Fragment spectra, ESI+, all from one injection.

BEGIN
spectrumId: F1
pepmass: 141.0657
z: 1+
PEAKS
56.9652 70
61.0400 169
68.0077 43
77.0129 129 [C4HN2+ (C2H8O2 lost)]
81.0700 56
86.0181 49
89.0184 288
95.0603 210 [C5H7N2+ (CH2O2 lost)]
95.0854 59
98.0236 999 [C4H4NO2+ (C2H5N lost)]
98.9865 54
107.0289 122
116.9970 86
124.0756 153
135.0075 112
141.0656 264 [C6H9N2O2+ (precursor)]
END
Likely formula C6H8N2O2 ([M+H]+, ion C6H9N2O2+). Retention 171 s.

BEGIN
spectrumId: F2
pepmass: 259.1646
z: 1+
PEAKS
83.0604 146 [C4H7N2+ (C8H16O4 lost)]
84.0444 238 [C4H6NO+ (C8H17NO3 lost)]
95.0854 272 [C7H11+ (C5H12N2O4 lost)]
101.0709 74 [C4H9N2O+ (C8H14O3 lost)]
129.0657 341 [C5H9N2O2+ (C7H14O2 lost)]
130.0498 999 [C5H8NO3+ (C7H15NO lost)]
130.1225 134 [C7H16NO+ (C5H7NO3 lost)]
147.0763 350 [C5H11N2O3+ (C7H12O lost)]
END
Tentatively 4-methylhexanoylglutamine, CCC(C)CCC(=O)NC(CCC(N)=O)C(=O)O or a related isomer (C12H22N2O4, [M+H]+). Class: Carboxylic acids and derivatives. Retention 172 s.
Chance of each structure for C12H22N2O4 [M+H]+: 30% Gln-C7:0, CCCCCCC(=O)NC(CCC(N)=O)C(=O)O; 14% 4-methylhexanoylglutamine, CCC(C)CCC(=O)NC(CCC(N)=O)C(=O)O; 4% CC(C)CCCC(=O)NC(CCC(N)=O)C(=O)O (in silico); 52% something else

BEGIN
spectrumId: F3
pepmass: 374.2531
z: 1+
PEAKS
60.0812 77 [C3H10N+]
71.0494 113 [C4H7O+]
85.0284 172 [C4H5O2+]
89.0597 45 [C4H9O2+]
93.0699 89 [C7H9+]
107.0853 68 [C8H11+]
121.0646 119 [C8H9O+]
135.1167 285 [C10H15+]
140.0468 61
141.0178 76 [C6H5O4+]
149.0598 175 [C9H9O2+]
153.0544 93 [C8H9O3+]
153.1273 162 [C10H17O+]
171.1379 68 [C10H19O2+]
181.0858 999 [C10H13O3+ (C9H23NO3 lost)]
182.0888 77
215.1387 54
374.2535 582 [C19H36NO6+ (precursor)]
END
Ion formula probably C19H36NO6+. Retention 184 s.

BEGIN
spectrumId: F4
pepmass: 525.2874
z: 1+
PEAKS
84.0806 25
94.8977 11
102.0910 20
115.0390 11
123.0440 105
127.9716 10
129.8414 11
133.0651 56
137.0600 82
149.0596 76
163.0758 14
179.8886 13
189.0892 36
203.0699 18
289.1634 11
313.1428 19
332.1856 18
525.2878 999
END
By mass alone: 137.0600 C8H9O2+, 123.0440 C7H7O2+, 115.0390 C5H7O3+, 84.0806 C5H10N+. Often a marker: 84.0806 (lysine or pipecolate immonium); isomers are possible. No confident formula. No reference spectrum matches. Retention 173 s.

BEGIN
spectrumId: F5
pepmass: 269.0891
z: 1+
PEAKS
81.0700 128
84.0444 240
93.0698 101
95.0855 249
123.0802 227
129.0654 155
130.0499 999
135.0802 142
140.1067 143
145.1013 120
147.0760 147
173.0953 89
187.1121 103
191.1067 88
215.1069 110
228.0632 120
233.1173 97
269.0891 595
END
By mass alone: 147.0760 C5H11N2O3+, 145.1013 C11H13+, 135.0802 C9H11O+, 130.0499 C5H8NO3+, 129.0654 C5H9N2O2+, 123.0802 C8H11O+, 95.0855 C7H11+, 93.0698 C7H9+, 84.0444 C4H6NO+, 81.0700 C6H9+. Often a marker: 84.0444 (glutamate or glutamine fragment); isomers are possible. No confident formula. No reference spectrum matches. Retention 182 s.

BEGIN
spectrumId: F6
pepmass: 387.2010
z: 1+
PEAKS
81.0699 77 [C6H9+]
85.0284 63 [C4H5O2+]
95.0855 93 [C7H11+]
105.0698 74 [C8H9+]
107.0854 59 [C8H11+]
119.0854 368 [C9H11+]
121.1009 86 [C9H13+]
133.1010 437 [C10H13+]
135.1165 113 [C10H15+]
147.1165 44 [C11H15+]
175.1480 999 [C13H19+]
176.1515 56
189.0543 53 [C11H9O3+ (C8H22O5 lost)]
193.1582 80 [C13H21O+ (C6H10O7 lost)]
209.1145 49
210.1184 52
211.1309 160
END
Likely formula C19H30O8 ([M+H]+, ion C19H31O8+). Retention 184 s.

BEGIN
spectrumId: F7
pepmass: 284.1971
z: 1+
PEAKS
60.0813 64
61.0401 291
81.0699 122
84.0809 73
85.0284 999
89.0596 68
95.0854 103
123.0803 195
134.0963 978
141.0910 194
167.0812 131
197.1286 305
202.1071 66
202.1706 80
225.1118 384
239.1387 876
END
Mass differences fit C2H7N to 239.1387. By mass alone: 141.0910 C8H13O2+, 134.0963 C9H12N+, 123.0803 C8H11O+, 95.0854 C7H11+, 89.0596 C4H9O2+, 85.0284 C4H5O2+, 84.0809 C5H10N+, 81.0699 C6H9+, 60.0813 C3H10N+. Often a marker: 85.0284 (the acylcarnitine marker); isomers are possible. Formula candidates: C14H26N3O3+ (84% of fragment height). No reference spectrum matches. Retention 186 s.

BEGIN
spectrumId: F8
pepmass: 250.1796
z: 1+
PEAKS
67.0545 27 [C5H7+ (C10H17NO2 lost)]
69.0701 62 [C5H9+ (C10H15NO2 lost)]
80.0496 287 [C5H6N+ (C10H18O2 lost)]
81.0700 29 [C6H9+ (C9H15NO2 lost)]
93.0699 24 [C7H9+ (C8H15NO2 lost)]
105.0697 23 [C8H9+ (C7H15NO2 lost)]
107.0855 38 [C8H11+ (C7H13NO2 lost)]
109.1011 127 [C8H13+ (C7H11NO2 lost)]
127.1116 39 [C8H15O+ (C7H9NO lost)]
130.0651 32 [C9H8N+ (C6H16O2 lost)]
131.0488 33 [C9H7O+ (C6H17NO lost)]
131.0686 34
132.0722 27
133.1010 84 [C10H13+ (C5H11NO2 lost)]
151.1116 57 [C10H15O+ (C5H9NO lost)]
169.1222 26 [C10H17O2+ (C5H7N lost)]
233.1186 20
250.1798 999 [C15H24NO2+ (precursor)]
END
Likely formula C15H24NO2 ([M]+, ion C15H24NO2+). Retention 181 s.
Chance of each structure for C15H24NO2 [M]+: 49% 10-pyridin-1-ium-1-yldecanoic acid, O=C(O)CCCCCCCCC[n+]1ccccc1; 51% something else

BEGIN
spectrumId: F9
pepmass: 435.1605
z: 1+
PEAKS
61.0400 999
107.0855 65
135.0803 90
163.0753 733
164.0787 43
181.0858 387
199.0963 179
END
Formula candidates: C17H27N2O11+ (95% of fragment height). Top candidate: [M+H]+ of C17H26N2O11. Assuming C17H27N2O11+: fragments: 199.0963 C10H15O4+, 181.0858 C10H13O3+, 163.0753 C10H11O2+, 135.0803 C9H11O+, 107.0855 C8H11+. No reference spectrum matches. Retention 174 s.

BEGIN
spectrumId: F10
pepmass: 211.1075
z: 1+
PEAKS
70.0654 241 [C4H8N+ (C6H7NO3 lost)]
86.0600 140 [C4H8NO+ (C6H7NO2 lost)]
98.0600 55 [C5H8NO+ (C5H7NO2 lost)]
111.0441 10 [C6H7O2+ (C4H8N2O lost)]
114.0548 73 [C5H8NO2+ (C5H7NO lost)]
119.0855 13 [C9H11+ (CH4N2O3 lost)]
133.1011 17
147.1166 12
151.1116 25
164.0820 13
168.9459 18
194.0925 16
211.1076 999 [C10H15N2O3+ (precursor)]
END
Tentatively Cyclic-Pro-hyp, O=C1C2CC(O)CN2C(=O)C2CCCN12 or a related isomer (C10H14N2O3, [M+H]+). Class: Carboxylic acids and derivatives. Retention 184 s.
Chance of each structure for C10H14N2O3 [M+H]+: 60% Cyclic-Pro-hyp, O=C1C2CC(O)CN2C(=O)C2CCCN12; 40% something else

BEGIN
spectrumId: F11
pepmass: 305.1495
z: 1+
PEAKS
60.0812 64 [C3H10N+]
61.0111 112
70.0654 461 [C4H8N+]
85.0285 314 [C4H5O2+]
86.0966 72 [C5H12N+]
103.0576 194
104.0527 59
112.0756 999 [C6H10NO+ (C10H11NO3 lost)]
116.0705 217 [C5H10NO2+ (C11H11NO2 lost)]
120.0806 81 [C8H10N+ (C8H11NO4 lost)]
132.1018 71 [C6H14NO2+ (C10H7NO2 lost)]
138.0914 79 [C8H12NO+ (C8H9NO3 lost)]
140.0705 477 [C7H10NO2+ (C9H11NO2 lost)]
146.0633 57
166.0860 87 [C9H12NO2+ (C7H9NO2 lost)]
180.1017 353 [C10H14NO2+ (C6H7NO2 lost)]
203.0696 78 [C12H11O3+ (C4H10N2O lost)]
245.1628 75
END
Likely formula C16H20N2O4 ([M+H]+, ion C16H21N2O4+). This scan alone may not settle the call. Retention 187 s.
Chance of each structure for C16H20N2O4 [M+H]+: 15% CC(=O)N1CCCC1C(=O)NC(Cc1ccccc1)C(=O)O; 4% CC(=O)NC(Cc1ccccc1)C(=O)N1CCCC1C(=O)O; 81% something else

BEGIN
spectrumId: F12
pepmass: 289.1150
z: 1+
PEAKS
81.0700 69 [C6H9+]
93.0698 165 [C7H9+ (C6H9N2NaO4 lost)]
95.0857 86 [C7H11+ (C6H7N2NaO4 lost)]
119.0855 63 [C9H11+ (C4H7N2NaO4 lost)]
121.1010 223 [C9H13+ (C4H5N2NaO4 lost)]
122.0268 95
147.1167 66 [C11H15+ (C2H3N2NaO4 lost)]
149.0961 319 [C10H13O+ (C3H5N2NaO3 lost)]
153.0732 141
171.1168 68
181.0680 156
189.0545 127 [C11H9O3+ (C2H9N2NaO lost)]
189.1273 92
199.0785 118
201.1001 184 [C10H14N2NaO+ (C3H4O3 lost)]
217.1225 111
235.1325 62
289.1155 999 [C13H18N2NaO4+ (precursor)]
END
Likely formula C13H18N2O4 ([M+Na]+, ion C13H18N2NaO4+). This scan alone may not settle the call. Retention 179 s.

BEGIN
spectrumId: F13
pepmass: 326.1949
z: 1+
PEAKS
60.0812 134 [C3H10N+]
67.0545 42 [C5H7+]
85.0284 252 [C4H5O2+]
93.0698 69 [C7H9+]
95.0854 246 [C7H11+]
123.0803 999 [C8H11O+]
124.0838 42
130.0497 53 [C5H8NO3+ (C12H20O2 lost)]
144.1018 56 [C7H14NO2+ (C10H14O3 lost)]
145.0494 64 [C6H9O4+ (C11H19NO lost)]
165.0911 53 [C10H13O2+ (C7H15NO3 lost)]
183.1016 140 [C10H15O3+ (C7H13NO2 lost)]
326.1957 830 [C17H28NO5+ (precursor)]
END
Tentatively the lipid CAR 10:3;O (C17H27NO5, [M+H]+). Retention 189 s.

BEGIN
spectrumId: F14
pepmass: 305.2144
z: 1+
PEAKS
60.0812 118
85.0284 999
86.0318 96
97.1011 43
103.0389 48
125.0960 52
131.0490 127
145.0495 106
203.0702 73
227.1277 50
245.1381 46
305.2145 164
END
Tentatively the lipid CAR 8:0;O (C15H29NO5, [M+H]+). The selected precursor is its M+1 isotope peak. Retention 180 s.

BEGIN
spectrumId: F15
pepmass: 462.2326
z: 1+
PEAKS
60.0812 102 [C3H10N+]
85.0285 971 [C4H5O2+]
97.1011 64 [C7H13+]
203.0701 144 [C12H11O3+]
227.1278 210 [C12H19O4+]
286.2006 999 [C15H28NO4+ (C6H8O6 lost)]
287.2045 75
462.2329 189 [C21H36NO10+ (precursor)]
END
Likely formula C21H35NO10 ([M+H]+, ion C21H36NO10+). Class: Fatty Acyls. Retention 179 s.

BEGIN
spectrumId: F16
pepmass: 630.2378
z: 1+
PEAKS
86.0964 404 [C5H12N+]
170.0596 163 [C11H8NO+]
278.1745 999 [C16H24NO3+]
279.1778 80
END
Ion formula probably C28H40NO15+. Retention 189 s.

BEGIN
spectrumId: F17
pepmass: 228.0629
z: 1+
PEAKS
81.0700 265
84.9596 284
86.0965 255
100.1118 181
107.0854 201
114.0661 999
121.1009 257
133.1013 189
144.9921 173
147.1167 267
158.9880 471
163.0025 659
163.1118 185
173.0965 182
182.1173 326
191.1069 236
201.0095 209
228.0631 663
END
Ion formula C11H11NNaO3+; adduct and structure open. This ion alone may not settle the call. Retention 182 s.

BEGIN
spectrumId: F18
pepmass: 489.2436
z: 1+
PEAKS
85.0283 52 [C4H5O2+]
87.0441 46 [C4H7O2+]
89.0597 124 [C4H9O2+]
103.0390 163 [C4H7O3+]
133.0859 67 [C6H13O3+]
141.0180 49 [C6H5O4+]
145.0860 68 [C7H13O3+]
159.1168 41 [C12H15+]
177.1273 430 [C12H17O+]
199.1479 65 [C15H19+]
217.1586 166 [C15H21O+]
235.1691 999 [C15H23O2+]
236.1727 55
253.1799 92 [C15H25O3+]
END
Ion formula probably C22H37N2O10+. This ion alone may not settle the call. Retention 178 s.

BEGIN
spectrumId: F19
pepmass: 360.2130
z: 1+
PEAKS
86.0964 787 [C5H12N+]
132.1018 70 [C6H14NO2+]
141.0181 71 [C6H5O4+]
149.0960 109 [C10H13O+]
155.1175 77 [C8H15N2O+]
183.1126 60 [C9H15N2O2+ (C7H15NO4 lost)]
184.0964 69 [C9H14NO3+ (C7H16N2O3 lost)]
201.1232 999 [C9H17N2O3+ (C7H13NO3 lost)]
202.1270 51
229.1182 148 [C10H17N2O4+ (C6H13NO2 lost)]
255.1121 59
273.1231 150
283.1063 58
301.1174 73
END
Tentatively Asp-Ile-Ile, CCC(C)C(NC(=O)C(NC(=O)C(N)CC(=O)O)C(C)CC)C(=O)O or a related isomer (C16H29N3O6, [M+H]+). Retention 171 s.

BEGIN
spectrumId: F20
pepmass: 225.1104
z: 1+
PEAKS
85.0284 999 [C4H5O2+ (C6H13NaO2 lost)]
105.0697 217 [C8H9+ (C2H9NaO4 lost)]
107.0491 232 [C7H7O+ (C3H11NaO3 lost)]
109.0645 449 [C7H9O+ (C3H9NaO3 lost)]
111.0438 329 [C6H7O2+ (C4H11NaO2 lost)]
114.0662 414
119.0858 342 [C9H11+ (CH7NaO4 lost)]
123.0804 221 [C8H11O+ (C2H7NaO3 lost)]
133.1009 250 [C10H13+ (H5NaO4 lost)]
147.0805 424 [C10H11O+ (H7NaO3 lost)]
161.0958 639
165.0904 245 [C10H13O2+ (H5NaO2 lost)]
178.0979 970
179.1042 258
189.0897 342
203.0330 370
207.1015 269
225.1090 892 [C10H18NaO4+ (precursor)]
END
Ion formula probably C10H18NaO4+. This ion alone may not settle the call. Retention 174 s.

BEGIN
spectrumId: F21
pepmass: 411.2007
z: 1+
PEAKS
81.0699 69 [C6H9+]
85.0284 127 [C4H5O2+]
111.0802 87 [C7H11O+]
111.1168 68 [C8H15+]
114.0662 145
119.0855 89 [C9H11+]
121.1011 69 [C9H13+]
133.1011 67 [C10H13+]
139.1118 146 [C9H15O+]
141.0181 110 [C6H5O4+]
157.1019 62 [C12H13+]
157.1223 185 [C9H17O2+]
159.1163 78 [C12H15+]
177.1274 171 [C12H17O+]
199.1479 102 [C15H19+]
217.1587 373 [C15H21O+ (C6H10O7 lost)]
235.1691 999 [C15H23O2+ (C6H8O6 lost)]
236.1720 76
END
Likely formula C21H30O8 ([M+H]+, ion C21H31O8+). Retention 177 s.

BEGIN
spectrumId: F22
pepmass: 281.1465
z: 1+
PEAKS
85.0285 16 [C4H5O2+ (C8H17N2NaO2 lost)]
97.0648 9 [C6H9O+ (C6H13N2NaO3 lost)]
107.0853 12 [C8H11+ (C4H11N2NaO4 lost)]
110.0712 44
120.0275 10
120.0807 17 [C8H10N+ (C4H12NNaO4 lost)]
123.0525 24 [C4H8N2NaO+ (C8H14O3 lost)]
124.0370 18 [C4H7NNaO2+ (C8H15NO2 lost)]
130.0499 10 [C5H8NO3+ (C7H14NNaO lost)]
151.0478 135 [C5H8N2NaO2+ (C7H14O2 lost)]
152.0318 135 [C5H7NNaO3+ (C7H15NO lost)]
156.0768 32
169.0583 212 [C5H10N2NaO3+ (C7H12O lost)]
216.1018 10
236.1271 11
263.1369 10 [C12H20N2NaO3+ (H2O lost)]
264.1200 121 [C12H19NNaO4+ (NH3 lost)]
281.1466 999 [C12H22N2NaO4+ (precursor)]
END
Likely Gln-C7:0, CCCCCCC(=O)NC(CCC(N)=O)C(=O)O or a close isomer (C12H22N2O4, [M+Na]+). Class: Carboxylic acids and derivatives. Retention 174 s.

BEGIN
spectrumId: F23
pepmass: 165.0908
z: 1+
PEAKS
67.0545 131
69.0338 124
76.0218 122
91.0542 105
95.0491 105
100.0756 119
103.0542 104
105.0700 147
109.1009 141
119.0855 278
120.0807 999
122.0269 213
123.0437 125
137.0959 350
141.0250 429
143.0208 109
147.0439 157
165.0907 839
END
Mass differences fit CO to 137.0959, C3H6 to 123.0437, CH2O2 to 119.0855, C2H4O2 to 105.0700. By mass alone: 137.0959 C9H13O+, 120.0807 C8H10N+, 119.0855 C9H11+, 109.1009 C8H13+, 105.0700 C8H9+, 103.0542 C8H7+, 95.0491 C6H7O+, 91.0542 C7H7+, 69.0338 C4H5O+, 67.0545 C5H7+. Often a marker: 120.0807 (phenylalanine immonium); isomers are possible. No confident formula. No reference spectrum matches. Retention 188 s.

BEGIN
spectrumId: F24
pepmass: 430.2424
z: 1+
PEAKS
81.0700 196 [C6H9+]
84.0808 113 [C5H10N+ tetrahydropyridinium (piperidine type)]
95.0851 91 [C7H11+]
102.0913 108 [C5H12NO+]
115.0389 159 [C5H7O3+ from *C(=O)CCC(=O)OC]
123.1167 279 [C9H15+]
133.1009 101 [C10H13+]
141.0180 85 [C6H5O4+]
159.0651 270 [C7H11O4+ from *CCOC(=O)CCC(=O)OC]
177.1271 323 [C12H17O+]
178.1309 89
201.1630 82 [C15H21+]
216.1229 999 [C10H18NO4+]
217.1583 141 [C15H21O+]
235.1691 519 [C15H23O2+ (C6H13NO6 lost)]
236.1725 180
253.1798 190 [C15H25O3+ (C6H11NO5 lost)]
430.2425 323 [C21H36NO8+ (precursor)]
END
[M+H]+ of C21H35NO8, probably COC(=O)CCC(=O)OCCN1C(C)(C)CC(OC(=O)CCC(=O)OC)CC1(C)C. This scan alone may not settle the call. Retention 186 s.
Chance of each structure for C21H35NO8 [M+H]+: 72% COC(=O)CCC(=O)OCCN1C(C)(C)CC(OC(=O)CCC(=O)OC)CC1(C)C; 28% something else

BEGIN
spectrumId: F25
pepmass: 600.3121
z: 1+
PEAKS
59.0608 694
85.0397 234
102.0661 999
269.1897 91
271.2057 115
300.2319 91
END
By mass alone: 102.0661 C3H8N3O+, 85.0397 C3H5N2O+, 59.0608 C2H7N2+. Formula candidates: C28H46N3O11+ (92% of fragment height). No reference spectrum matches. Retention 178 s.

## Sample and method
Species: Homo sapiens
Mass spectrometer: Q Exactive
Preparation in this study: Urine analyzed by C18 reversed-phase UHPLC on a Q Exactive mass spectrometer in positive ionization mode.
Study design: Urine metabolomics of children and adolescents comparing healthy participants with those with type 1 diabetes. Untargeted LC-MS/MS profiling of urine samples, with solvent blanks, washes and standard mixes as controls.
Clinical group: type 1 diabetes
Method: C18 RP-UHPLC positive mode, Q Exactive
Material: urine
Dataset: SEED Grants - - Urine
